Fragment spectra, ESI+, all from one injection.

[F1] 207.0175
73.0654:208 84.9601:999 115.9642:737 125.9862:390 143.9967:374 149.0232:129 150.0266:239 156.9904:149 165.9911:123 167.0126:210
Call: Likely inorganic or metal-containing ion. Estimated probability 0.80. RT 7.2 min.

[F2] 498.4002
57.0706:267[C4H9+] 71.0861:219[C5H11+] 85.1016:209[C6H13+] 89.0601:999[C4H9O2+] 91.0546:122[C7H7+] 133.0859:539[C6H13O3+] 177.1120:169[C8H17O4+] 243.2319:76[C15H31O2+] 327.2021:79[C14H31O8+] 481.3728:153[C25H53O8+]
Call: Tentatively CCCCCCCCCCCOCCOCCOCCOCCOCCOCCOCCO or a related isomer (C25H52O8, [M+NH4]+). Likely class: Organooxygen compounds. Estimated probability 0.54. RT 7.2 min.
Ranked candidates for C25H52O8 [M+NH4]+: CCCCCCCCCCCOCCOCCOCCOCCOCCOCCOCCO 54%; something else 46%

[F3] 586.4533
57.0706:230[C4H9+] 71.0861:209[C5H11+] 73.0655:60[C4H9O+] 85.1017:200[C6H13+] 87.0443:66[C4H7O2+] 89.0601:999[C4H9O2+] 117.0909:64[C6H13O2+] 133.0858:549[C6H13O3+] 177.1121:163[C8H17O4+] 243.2318:73[C15H31O2+]
Call: Tentatively CCCCCCCCCCCOCCOCCOCCOCCOCCOCCOCCOCCOCCO or a related isomer (C29H60O10, [M+NH4]+). Estimated probability 0.62. RT 7.1 min.
Ranked candidates for C29H60O10 [M+NH4]+: CCCCCCCCCCCOCCOCCOCCOCCOCCOCCOCCOCCOCCO 62%; something else 38%

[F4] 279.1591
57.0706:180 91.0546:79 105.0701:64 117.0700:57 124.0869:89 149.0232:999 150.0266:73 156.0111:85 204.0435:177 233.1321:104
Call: Tentative formulas, best first: C16H23O4+, score 0.69. Top candidate: [M+H]+ of C16H22O4. Assuming C16H23O4+: assigned ions: 149.0232 C8H5O3+, 117.0700 C9H9+, 105.0701 C8H9+, 91.0546 C7H7+, 57.0706 C4H9+. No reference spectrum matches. RT 7.2 min.

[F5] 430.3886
311.2939:999[C20H39O2+] 312.2972:179 430.3886:360[precursor]
Call: Ion formula probably C25H52NO4+. Estimated probability 0.87. RT 7.1 min.
Ranked candidates for C25H52NO4 [M]+: bis(2-hydroxyethyl)-methyl-(2-octadecanoyloxyethyl)azanium, CCCCCCCCCCCCCCCCCC(=O)OCC[N+](C)(CCO)CCO 45%; something else 55%

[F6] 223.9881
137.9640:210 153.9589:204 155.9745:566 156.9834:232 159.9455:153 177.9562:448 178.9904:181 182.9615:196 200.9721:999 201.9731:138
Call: Likely inorganic or metal-containing ion. Estimated probability 0.80. RT 7.4 min.

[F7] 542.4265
57.0706:241[C4H9+] 71.0861:201[C5H11+] 73.0653:60[C4H9O+] 85.1016:205[C6H13+] 89.0601:999[C4H9O2+] 133.0859:488[C6H13O3+] 177.1119:177[C8H17O4+] 243.2313:77[C15H31O2+] 283.2627:71[C18H35O2+] 525.3987:101[C27H57O9+]
Call: Tentatively CCCCCCCCCCCOCCOCCOCCOCCOCCOCCOCCOCCO or a related isomer (C27H56O9, [M+NH4]+). Estimated probability 0.60. RT 7.1 min.
Ranked candidates for C27H56O9 [M+NH4]+: CCCCCCCCCCCOCCOCCOCCOCCOCCOCCOCCOCCO 60%; something else 40%

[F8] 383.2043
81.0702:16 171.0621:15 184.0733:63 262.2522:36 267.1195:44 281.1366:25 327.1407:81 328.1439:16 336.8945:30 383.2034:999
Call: Fragments with one fitting formula: 81.0702 C6H9+. Formula: undetermined. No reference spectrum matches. RT 7.2 min.

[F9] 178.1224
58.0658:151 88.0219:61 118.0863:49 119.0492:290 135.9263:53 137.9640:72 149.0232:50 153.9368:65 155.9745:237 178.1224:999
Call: Ion C11H16NO+, likely [M]+ of C11H16NO; structure open. RT 7.0 min.

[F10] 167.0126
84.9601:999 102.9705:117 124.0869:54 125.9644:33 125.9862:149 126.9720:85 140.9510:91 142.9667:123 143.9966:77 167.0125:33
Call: Likely inorganic or metal-containing ion. Estimated probability 0.80. RT 7.3 min.

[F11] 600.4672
57.0706:78[C4H9+] 87.0443:66[C4H7O2+] 89.0601:999[C4H9O2+] 95.0858:84[C7H11+] 133.0859:705[C6H13O3+] 177.1118:237[C8H17O4+] 215.1278:64[C11H19O4+] 311.2937:71[C20H39O2+] 313.2727:55 415.2526:259[C18H39O10+]
Call: Likely Polidocanol, CCCCCCCCCCCCOCCOCCOCCOCCOCCOCCOCCOCCOCCO or a close isomer (C30H62O10, [M+NH4]+). Estimated probability 0.83. RT 7.4 min.
Ranked candidates for C30H62O10 [M+NH4]+: Polidocanol, CCCCCCCCCCCCOCCOCCOCCOCCOCCOCCOCCOCCOCCO 83%; something else 17%

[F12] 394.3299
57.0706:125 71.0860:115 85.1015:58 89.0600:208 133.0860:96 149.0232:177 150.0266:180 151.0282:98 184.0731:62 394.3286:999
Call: Fragments with one fitting formula: 133.0860 C6H13O3+, 89.0600 C4H9O2+, 85.1015 C6H13+, 71.0860 C5H11+, 57.0706 C4H9+. Possible markers: 133.0860 (polyethylene glycol unit), 89.0600 (polyethylene glycol unit). Formula: undetermined. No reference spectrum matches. RT 7.1 min.

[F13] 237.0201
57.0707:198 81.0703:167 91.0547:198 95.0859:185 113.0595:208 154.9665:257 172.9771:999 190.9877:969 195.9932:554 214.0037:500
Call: Likely iron adduct ion: FeC10H13O3+. Estimated probability 0.74. RT 7.3 min.

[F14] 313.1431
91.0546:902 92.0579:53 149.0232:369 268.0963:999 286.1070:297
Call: Likely Benzyl butyl phthalate, CCCCOC(=O)c1ccccc1C(=O)OCc1ccccc1 or a close isomer (C19H20O4, [M+H]+). Some main peaks are unassigned, so the spectrum may be mixed. RT 7.2 min.

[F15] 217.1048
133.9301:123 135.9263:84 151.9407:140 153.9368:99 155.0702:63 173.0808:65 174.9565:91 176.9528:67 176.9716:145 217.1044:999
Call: Formula: undetermined. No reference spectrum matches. RT 7.1 min.

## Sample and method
Instrument: Q Exactive
Preparation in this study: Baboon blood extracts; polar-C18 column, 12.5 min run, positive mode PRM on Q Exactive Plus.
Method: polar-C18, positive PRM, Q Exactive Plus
Run type: standard
Data set: Massive UTEP BB Pos PRM 04192019
